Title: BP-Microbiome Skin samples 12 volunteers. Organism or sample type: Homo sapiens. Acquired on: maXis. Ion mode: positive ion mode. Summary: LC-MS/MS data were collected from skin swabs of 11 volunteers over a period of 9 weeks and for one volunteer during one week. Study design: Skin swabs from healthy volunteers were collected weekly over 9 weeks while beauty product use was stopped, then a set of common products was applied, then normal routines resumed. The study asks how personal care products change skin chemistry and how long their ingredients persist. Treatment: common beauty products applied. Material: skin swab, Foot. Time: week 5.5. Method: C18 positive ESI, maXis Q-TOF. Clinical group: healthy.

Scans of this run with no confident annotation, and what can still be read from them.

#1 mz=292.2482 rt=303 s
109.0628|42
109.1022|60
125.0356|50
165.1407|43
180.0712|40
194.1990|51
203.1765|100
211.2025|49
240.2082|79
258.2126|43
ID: Unassigned.

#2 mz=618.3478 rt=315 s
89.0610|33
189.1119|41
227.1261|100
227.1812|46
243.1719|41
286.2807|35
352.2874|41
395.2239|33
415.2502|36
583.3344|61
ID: Low-mass fragments fit 89.0610 C4H9O2+.

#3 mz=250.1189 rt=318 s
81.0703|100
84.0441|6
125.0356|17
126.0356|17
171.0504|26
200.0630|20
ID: Tentative composition C12H16N3O3+.
Assigned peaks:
  81.0703 C6H9+
  84.0441 C4H6NO+
  125.0356 C5H5N2O2+

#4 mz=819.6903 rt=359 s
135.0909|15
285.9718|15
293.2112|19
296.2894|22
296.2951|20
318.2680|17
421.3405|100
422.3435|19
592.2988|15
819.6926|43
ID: Tentatively pendecamaine, CCCCCCCCCCCCCCCC(=O)NCCC[N+](C)(C)CC(=O)[O-] or a related isomer (C23H46N2O3, [2M+Na]+). This ion alone may not settle the call.
Assigned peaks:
  135.0909 C8H11N2+
  293.2112 C18H29O3+
  296.2951 C19H38NO+
  819.6926 C46H92N4NaO6+ precursor

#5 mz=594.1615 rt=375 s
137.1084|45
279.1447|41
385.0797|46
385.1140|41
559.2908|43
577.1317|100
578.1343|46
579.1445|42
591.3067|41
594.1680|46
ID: Precursor loses NH3 to 577.1317. Low-mass fragments fit 137.1084 C8H13N2+.

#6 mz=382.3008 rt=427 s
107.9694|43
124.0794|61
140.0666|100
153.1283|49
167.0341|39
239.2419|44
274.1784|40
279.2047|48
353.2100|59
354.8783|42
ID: Low-mass fragments fit 153.1283 C10H17O+.

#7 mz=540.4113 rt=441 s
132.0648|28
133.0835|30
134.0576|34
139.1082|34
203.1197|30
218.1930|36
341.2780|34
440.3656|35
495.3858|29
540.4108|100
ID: Precursor loses CH3NO to 495.3858. Low-mass fragments fit 132.0648 C5H10NO3+.

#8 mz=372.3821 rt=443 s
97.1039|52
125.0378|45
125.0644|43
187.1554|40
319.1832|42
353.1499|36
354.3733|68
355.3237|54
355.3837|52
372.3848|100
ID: Tentative composition C23H50NO2+. A better scan would help confirm this. Much of the strong signal is not assigned to this ion.

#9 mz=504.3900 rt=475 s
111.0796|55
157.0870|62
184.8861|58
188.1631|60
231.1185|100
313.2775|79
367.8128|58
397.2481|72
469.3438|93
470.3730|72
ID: Tentative composition C27H54NO7+. Much of the strong signal is not assigned to this ion.

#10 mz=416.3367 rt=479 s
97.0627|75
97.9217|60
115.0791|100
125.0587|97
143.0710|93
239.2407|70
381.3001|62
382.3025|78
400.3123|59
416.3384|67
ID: Tentative composition C23H46NO5+. Much of the strong signal is not assigned to this ion.

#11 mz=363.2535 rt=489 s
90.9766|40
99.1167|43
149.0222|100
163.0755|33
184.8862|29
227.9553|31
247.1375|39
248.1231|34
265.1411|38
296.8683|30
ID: Tentative composition C22H35O4+. Much of the strong signal is not assigned to this ion.

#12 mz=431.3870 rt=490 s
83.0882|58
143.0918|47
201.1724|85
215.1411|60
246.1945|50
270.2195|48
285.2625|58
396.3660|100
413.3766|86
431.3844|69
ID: Tentative composition C29H51O2+. A better scan would help confirm this. Much of the strong signal is not assigned to this ion.

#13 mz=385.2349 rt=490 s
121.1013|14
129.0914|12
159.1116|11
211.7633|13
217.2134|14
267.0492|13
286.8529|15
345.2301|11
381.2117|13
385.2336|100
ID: Tentative composition C22H34NaO4+. This ion alone may not settle the call.

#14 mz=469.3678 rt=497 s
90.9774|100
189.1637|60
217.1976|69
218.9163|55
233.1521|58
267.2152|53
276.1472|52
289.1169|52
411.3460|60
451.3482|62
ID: Tentative composition C31H49O3+. Much of the strong signal is not assigned to this ion.

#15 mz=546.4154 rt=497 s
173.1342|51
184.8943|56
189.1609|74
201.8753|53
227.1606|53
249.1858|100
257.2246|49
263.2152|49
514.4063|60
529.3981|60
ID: Tentative composition C33H56NO5+. Much of the strong signal is not assigned to this ion.

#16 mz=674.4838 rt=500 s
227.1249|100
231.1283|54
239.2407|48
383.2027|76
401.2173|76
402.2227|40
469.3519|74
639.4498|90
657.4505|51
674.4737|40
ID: Precursor loses H2O + NH3 to 639.4498.

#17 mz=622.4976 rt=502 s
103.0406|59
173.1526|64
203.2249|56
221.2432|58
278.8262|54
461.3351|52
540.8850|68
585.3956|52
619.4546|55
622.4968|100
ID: Tentative composition C35H69NNaO6+. This ion alone may not settle the call. Much of the strong signal is not assigned to this ion.

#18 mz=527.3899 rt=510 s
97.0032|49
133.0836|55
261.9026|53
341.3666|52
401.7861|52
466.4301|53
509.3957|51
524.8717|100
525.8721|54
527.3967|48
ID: No confident match or formula.

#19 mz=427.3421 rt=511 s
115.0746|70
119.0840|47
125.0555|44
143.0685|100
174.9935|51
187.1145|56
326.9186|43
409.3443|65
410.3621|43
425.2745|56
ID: Tentative composition C25H47O5+. Much of the strong signal is not assigned to this ion.

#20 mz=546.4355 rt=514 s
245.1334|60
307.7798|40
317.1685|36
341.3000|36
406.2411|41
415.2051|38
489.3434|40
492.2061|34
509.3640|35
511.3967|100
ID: Precursor loses H2O + NH3 to 511.3967.

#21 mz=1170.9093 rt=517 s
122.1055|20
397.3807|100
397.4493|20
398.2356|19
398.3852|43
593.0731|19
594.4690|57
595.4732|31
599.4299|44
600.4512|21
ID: Tentative composition C70H124NO12+. This ion alone may not settle the call. Much of the strong signal is not assigned to this ion.

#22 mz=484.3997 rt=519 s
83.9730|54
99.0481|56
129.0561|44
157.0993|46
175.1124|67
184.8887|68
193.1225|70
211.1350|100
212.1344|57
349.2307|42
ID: Tentative composition C28H54NO5+. Much of the strong signal is not assigned to this ion.

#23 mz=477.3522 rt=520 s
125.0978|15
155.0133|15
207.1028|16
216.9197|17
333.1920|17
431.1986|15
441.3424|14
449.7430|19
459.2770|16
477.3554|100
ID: Tentative composition C27H50NaO5+. This ion alone may not settle the call. Much of the strong signal is not assigned to this ion.

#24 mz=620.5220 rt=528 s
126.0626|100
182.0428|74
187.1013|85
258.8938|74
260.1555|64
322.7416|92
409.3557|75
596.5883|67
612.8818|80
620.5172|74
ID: Tentative composition C36H71NNaO5+. This ion alone may not settle the call. Much of the strong signal is not assigned to this ion.

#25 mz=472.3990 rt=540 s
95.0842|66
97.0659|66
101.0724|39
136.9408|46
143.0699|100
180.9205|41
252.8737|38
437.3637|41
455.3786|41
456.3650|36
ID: Candidate ion formulas, none certain: C27H54NO5+ 0.48. Precursor loses H2O + NH3 to 437.3637. Low-mass fragments fit 97.0659 C6H9O+.

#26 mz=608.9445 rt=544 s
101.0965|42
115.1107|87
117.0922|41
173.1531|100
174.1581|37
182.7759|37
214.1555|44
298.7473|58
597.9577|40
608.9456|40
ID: Low-mass fragments fit 117.0922 C6H13O2+.

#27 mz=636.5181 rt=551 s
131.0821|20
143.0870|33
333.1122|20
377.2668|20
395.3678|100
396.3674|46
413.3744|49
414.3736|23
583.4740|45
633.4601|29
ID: Not annotated.

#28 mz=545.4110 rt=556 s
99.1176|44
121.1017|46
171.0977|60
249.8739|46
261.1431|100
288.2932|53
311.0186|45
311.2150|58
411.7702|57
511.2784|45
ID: Low-mass fragments fit 121.1017 C9H13+, 99.1176 C7H15+.

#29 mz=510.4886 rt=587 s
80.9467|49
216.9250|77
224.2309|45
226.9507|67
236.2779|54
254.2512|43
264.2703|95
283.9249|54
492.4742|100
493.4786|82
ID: Tentatively the lipid Cer 32:1;O2 (C32H63NO3, [M+H]+). Much of the strong signal is not assigned to this ion.

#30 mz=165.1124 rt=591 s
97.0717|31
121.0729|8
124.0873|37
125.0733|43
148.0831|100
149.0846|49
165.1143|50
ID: Tentative composition C8H13N4+. A better scan would help confirm this.

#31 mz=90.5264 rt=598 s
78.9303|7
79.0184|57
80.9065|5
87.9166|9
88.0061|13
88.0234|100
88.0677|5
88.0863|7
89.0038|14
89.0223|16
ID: Unknown.
